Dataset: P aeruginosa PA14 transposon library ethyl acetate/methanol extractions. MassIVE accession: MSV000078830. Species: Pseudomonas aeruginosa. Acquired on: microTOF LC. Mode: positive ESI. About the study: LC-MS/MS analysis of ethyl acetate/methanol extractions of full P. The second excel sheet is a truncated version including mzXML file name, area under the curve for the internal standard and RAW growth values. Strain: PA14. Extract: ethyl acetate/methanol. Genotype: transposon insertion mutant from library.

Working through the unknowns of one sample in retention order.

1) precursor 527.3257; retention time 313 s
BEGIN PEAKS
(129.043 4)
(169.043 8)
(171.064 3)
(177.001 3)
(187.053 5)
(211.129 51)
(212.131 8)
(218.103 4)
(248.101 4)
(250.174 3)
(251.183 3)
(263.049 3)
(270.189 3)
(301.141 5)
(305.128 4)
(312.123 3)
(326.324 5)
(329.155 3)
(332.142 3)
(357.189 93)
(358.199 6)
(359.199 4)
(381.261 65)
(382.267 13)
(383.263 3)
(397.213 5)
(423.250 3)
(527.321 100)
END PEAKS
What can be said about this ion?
Likely Rha-C10-C10, CCCCCCCC(CC(=O)O)OC(=O)CC(CCCCCCC)OC1OC(C)C(O)C(O)C1O or a close isomer (C26H48O9, [M+Na]+). Likely class: Fatty Acyls.
Peak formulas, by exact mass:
  527.321 precursor
  381.261 C20H38NaO5+
  211.129 C10H20NaO3+
Chance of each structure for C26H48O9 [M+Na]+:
  Rha-C10-C10, CCCCCCCC(CC(=O)O)OC(=O)CC(CCCCCCC)OC1OC(C)C(O)C(O)C1O 0.79
  other 0.21

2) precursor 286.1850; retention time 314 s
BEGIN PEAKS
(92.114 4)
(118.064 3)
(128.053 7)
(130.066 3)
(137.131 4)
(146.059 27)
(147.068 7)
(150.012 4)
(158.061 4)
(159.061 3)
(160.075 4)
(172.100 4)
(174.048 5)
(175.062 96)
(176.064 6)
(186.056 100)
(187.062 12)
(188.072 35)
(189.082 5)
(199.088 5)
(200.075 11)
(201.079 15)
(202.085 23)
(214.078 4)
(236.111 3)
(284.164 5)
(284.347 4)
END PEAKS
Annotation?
Likely calcium adduct ion: CaC15H29NNa+.

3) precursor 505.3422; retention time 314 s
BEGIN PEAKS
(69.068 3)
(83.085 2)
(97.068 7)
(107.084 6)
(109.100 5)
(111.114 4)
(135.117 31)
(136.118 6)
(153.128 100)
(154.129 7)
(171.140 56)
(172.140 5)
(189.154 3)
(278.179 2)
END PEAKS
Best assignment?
Likely Rha-C10-C10, CCCCCCCC(CC(=O)O)OC(=O)CC(CCCCCCC)OC1OC(C)C(O)C(O)C1O or a close isomer (C26H48O9, [M+H]+). Likely class: Fatty Acyls.
Peak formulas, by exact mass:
  171.140 C10H19O2+
  153.128 C10H17O+
  135.117 C10H15+
  109.100 C8H13+
  107.084 C8H11+
Chance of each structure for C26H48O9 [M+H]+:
  Rha-C10-C10, CCCCCCCC(CC(=O)O)OC(=O)CC(CCCCCCC)OC1OC(C)C(O)C(O)C1O 0.79
  other 0.21

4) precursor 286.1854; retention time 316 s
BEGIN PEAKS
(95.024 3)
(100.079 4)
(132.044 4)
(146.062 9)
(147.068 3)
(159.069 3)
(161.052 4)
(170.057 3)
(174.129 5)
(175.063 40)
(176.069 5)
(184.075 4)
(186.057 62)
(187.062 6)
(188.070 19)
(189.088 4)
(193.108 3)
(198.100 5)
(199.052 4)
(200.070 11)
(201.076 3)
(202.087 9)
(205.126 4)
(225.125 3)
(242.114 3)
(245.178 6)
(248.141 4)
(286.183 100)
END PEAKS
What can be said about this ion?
Likely calcium adduct ion: CaC15H29NNa+.

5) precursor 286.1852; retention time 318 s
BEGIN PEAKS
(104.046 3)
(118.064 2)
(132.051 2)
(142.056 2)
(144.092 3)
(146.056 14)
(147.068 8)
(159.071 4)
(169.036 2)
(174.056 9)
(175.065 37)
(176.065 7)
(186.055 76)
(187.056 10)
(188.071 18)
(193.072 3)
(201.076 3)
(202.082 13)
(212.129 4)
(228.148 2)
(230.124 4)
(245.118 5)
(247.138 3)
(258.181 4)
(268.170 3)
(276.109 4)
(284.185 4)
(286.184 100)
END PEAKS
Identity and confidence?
Likely calcium adduct ion: CaC17H28N+.

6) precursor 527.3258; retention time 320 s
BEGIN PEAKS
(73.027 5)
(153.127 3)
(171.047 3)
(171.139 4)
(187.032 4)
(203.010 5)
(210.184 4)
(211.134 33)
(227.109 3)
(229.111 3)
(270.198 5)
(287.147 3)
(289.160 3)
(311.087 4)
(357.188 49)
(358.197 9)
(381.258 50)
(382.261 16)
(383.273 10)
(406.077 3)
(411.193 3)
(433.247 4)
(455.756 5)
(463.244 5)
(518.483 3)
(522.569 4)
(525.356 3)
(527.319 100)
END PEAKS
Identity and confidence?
[M+Na]+ of C26H48O9; a weak lead is Rha-C10-C10, CCCCCCCC(CC(=O)O)OC(=O)CC(CCCCCCC)OC1OC(C)C(O)C(O)C1O or something close to it. A better scan would help confirm this.
Peak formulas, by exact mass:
  527.319 precursor
  433.247 C21H37O9+ (loss of C5H11Na)
  383.273 C20H40NaO5+
  381.258 C20H38NaO5+
  227.109 C15H15O2+
  211.134 C12H19O3+
  171.139 C10H19O2+
  153.127 C10H17O+
  73.027 C3H5O2+
Chance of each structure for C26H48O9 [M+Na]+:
  Rha-C10-C10, CCCCCCCC(CC(=O)O)OC(=O)CC(CCCCCCC)OC1OC(C)C(O)C(O)C1O 0.40
  other 0.60

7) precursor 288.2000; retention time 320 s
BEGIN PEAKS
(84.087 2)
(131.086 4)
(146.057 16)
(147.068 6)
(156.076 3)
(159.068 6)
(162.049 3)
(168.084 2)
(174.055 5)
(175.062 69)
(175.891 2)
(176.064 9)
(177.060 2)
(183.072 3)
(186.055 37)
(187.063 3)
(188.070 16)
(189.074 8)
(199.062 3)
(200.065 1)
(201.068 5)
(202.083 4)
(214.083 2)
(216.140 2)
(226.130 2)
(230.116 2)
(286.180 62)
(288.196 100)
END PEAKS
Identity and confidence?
Likely calcium adduct ion: CaC17H30N+.

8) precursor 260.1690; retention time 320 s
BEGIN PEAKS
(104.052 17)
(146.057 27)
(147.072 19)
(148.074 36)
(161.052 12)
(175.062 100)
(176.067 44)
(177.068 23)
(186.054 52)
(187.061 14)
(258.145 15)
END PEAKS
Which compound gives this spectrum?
Likely calcium adduct ion: CaC15H26N+. A better scan would help confirm this.

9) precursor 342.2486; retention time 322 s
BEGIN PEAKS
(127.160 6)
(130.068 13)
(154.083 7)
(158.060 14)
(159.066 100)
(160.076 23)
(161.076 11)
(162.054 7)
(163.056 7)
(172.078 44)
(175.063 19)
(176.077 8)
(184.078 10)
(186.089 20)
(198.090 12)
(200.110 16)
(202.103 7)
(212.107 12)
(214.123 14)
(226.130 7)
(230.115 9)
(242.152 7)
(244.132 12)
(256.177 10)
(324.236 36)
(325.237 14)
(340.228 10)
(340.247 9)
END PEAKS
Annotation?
Ion formula probably C22H32NO2+.
Peak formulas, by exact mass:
  324.236 C22H30NO+ (loss of H2O)
  244.132 C15H18NO2+ (loss of C7H14)
  242.152 C16H20NO+
  230.115 C14H16NO2+
  214.123 C14H16NO+
  212.107 C14H14NO+
  198.090 C13H12NO+
  186.089 C12H12NO+
  163.056 C13H7+
  162.054 C9H8NO2+
  160.076 C10H10NO+
  158.060 C10H8NO+

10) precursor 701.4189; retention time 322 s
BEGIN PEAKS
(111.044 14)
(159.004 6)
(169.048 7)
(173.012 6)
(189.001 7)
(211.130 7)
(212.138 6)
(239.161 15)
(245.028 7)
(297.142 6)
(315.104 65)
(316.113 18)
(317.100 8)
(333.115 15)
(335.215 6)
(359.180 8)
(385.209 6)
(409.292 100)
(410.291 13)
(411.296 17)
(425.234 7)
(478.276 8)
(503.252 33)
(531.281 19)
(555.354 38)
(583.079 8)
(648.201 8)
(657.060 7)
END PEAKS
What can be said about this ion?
[M+Na]+ of C34H62O13; a weak lead is CCCCCCCCCC(CC(=O)O)OC(=O)CC(CCCCCCC)OC1OC(C)C(O)C(O)C1OC1OC(C)C(O)C(O)C1O or something close to it. Likely class: Fatty Acyls.
Peak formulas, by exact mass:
  425.234 C19H37O10+
  111.044 C6H7O2+
Chance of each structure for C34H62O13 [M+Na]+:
  CCCCCCCCCC(CC(=O)O)OC(=O)CC(CCCCCCC)OC1OC(C)C(O)C(O)C1OC1OC(C)C(O)C(O)C1O 0.38
  other 0.62

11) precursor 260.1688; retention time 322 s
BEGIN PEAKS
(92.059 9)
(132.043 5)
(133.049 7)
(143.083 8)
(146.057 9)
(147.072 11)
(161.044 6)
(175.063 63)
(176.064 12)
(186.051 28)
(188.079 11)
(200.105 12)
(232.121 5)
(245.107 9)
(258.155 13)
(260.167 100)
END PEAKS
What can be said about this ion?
Likely calcium adduct ion: CaC15H26N+. A better scan would help confirm this.

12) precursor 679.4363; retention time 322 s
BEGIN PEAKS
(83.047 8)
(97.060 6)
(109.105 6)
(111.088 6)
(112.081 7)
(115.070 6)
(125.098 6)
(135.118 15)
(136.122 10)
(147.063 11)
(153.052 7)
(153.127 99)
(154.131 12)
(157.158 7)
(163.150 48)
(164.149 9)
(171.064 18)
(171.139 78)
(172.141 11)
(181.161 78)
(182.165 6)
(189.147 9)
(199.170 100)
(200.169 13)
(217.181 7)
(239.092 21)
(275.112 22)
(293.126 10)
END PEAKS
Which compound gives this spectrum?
[M+H]+ of C34H62O13; a weak lead is CCCCCCCCCC(CC(=O)O)OC(=O)CC(CCCCCCC)OC1OC(C)C(O)C(O)C1OC1OC(C)C(O)C(O)C1O or something close to it. Likely class: Fatty Acyls.
Peak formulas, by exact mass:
  293.126 C12H21O8+
  275.112 C12H19O7+
  239.092 C12H15O5+
  217.181 C12H25O3+
  199.170 C12H23O2+
  189.147 C10H21O3+
  171.139 C10H19O2+
  171.064 C8H11O4+
  163.150 C12H19+
  157.158 C10H21O+
  153.127 C10H17O+
  135.118 C10H15+
Chance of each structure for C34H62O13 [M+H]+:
  CCCCCCCCCC(CC(=O)O)OC(=O)CC(CCCCCCC)OC1OC(C)C(O)C(O)C1OC1OC(C)C(O)C(O)C1O 0.16
  CCCCCCCCCC(CC(=O)OC(CCCCCCC)CC(=O)O)OC1OC(C)C(O)C(O)C1OC1OC(C)C(O)C(O)C1O 0.14
  CCCCCCCCCC(CC(=O)O)OC(=O)CC(CCCCCCC)OC1OC(C)C(O)C(OC2OC(C)C(O)C(O)C2O)C1O 0.04
  other 0.66

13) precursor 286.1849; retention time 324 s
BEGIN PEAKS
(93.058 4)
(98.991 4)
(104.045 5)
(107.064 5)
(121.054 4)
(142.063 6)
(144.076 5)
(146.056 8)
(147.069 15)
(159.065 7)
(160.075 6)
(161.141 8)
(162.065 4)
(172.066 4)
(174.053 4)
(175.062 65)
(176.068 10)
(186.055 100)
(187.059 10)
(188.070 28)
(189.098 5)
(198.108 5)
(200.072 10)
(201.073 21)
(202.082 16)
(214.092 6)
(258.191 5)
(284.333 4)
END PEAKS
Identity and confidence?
C18H24NO2+; most likely C18H23NO2 as [M+H]+. No structure assigned.
Peak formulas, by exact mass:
  200.072 C12H10NO2+ (loss of C6H14)
  188.070 C11H10NO2+ (loss of C7H14)
  186.055 C11H8NO2+
  174.053 C10H8NO2+
  160.075 C10H10NO+
  142.063 C10H8N+
Chance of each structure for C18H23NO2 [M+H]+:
  1-hydroxy-2-(non-1-en-1-yl)quinolin-4-one, CCCCCCCC=Cc1cc(=O)c2ccccc2n1O 0.15
  1-hydroxy-2-[(E)-non-2-enyl]quinolin-4-one, CCCCCCC=CCc1cc(=O)c2ccccc2n1O 0.05
  other 0.80

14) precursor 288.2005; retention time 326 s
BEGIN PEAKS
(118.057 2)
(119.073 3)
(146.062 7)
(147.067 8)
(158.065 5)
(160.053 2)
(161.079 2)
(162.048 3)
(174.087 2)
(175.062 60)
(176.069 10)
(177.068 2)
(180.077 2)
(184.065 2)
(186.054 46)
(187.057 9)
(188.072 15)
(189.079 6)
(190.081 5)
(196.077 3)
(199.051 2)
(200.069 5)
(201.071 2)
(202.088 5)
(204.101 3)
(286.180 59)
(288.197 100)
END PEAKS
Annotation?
Likely calcium adduct ion: CaC17H30N+.

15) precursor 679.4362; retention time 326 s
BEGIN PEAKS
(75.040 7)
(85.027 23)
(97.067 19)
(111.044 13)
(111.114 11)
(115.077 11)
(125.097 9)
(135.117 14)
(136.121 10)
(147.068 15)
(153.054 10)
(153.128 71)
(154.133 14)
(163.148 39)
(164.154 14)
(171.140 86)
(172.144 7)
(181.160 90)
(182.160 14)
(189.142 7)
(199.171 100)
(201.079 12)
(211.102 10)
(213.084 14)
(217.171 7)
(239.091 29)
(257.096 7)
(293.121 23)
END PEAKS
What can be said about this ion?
[M+H]+ of C34H62O13; a weak lead is CCCCCCCCCC(CC(=O)O)OC(=O)CC(CCCCCCC)OC1OC(C)C(O)C(O)C1OC1OC(C)C(O)C(O)C1O or something close to it. Likely class: Fatty Acyls.
Peak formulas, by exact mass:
  293.121 C12H21O8+
  257.096 C19H13O+
  239.091 C12H15O5+
  199.171 C12H23O2+
  181.160 C12H21O+
  171.140 C10H19O2+
  163.148 C12H19+
  153.128 C10H17O+
  153.054 C8H9O3+
  135.117 C10H15+
  125.097 C8H13O+
  115.077 C6H11O2+
  111.044 C6H7O2+
  97.067 C6H9O+
  85.027 C4H5O2+
Chance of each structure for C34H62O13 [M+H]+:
  CCCCCCCCCC(CC(=O)O)OC(=O)CC(CCCCCCC)OC1OC(C)C(O)C(O)C1OC1OC(C)C(O)C(O)C1O 0.16
  CCCCCCCCCC(CC(=O)OC(CCCCCCC)CC(=O)O)OC1OC(C)C(O)C(O)C1OC1OC(C)C(O)C(O)C1O 0.14
  CCCCCCCCCC(CC(=O)O)OC(=O)CC(CCCCCCC)OC1OC(C)C(O)C(OC2OC(C)C(O)C(O)C2O)C1O 0.04
  other 0.66
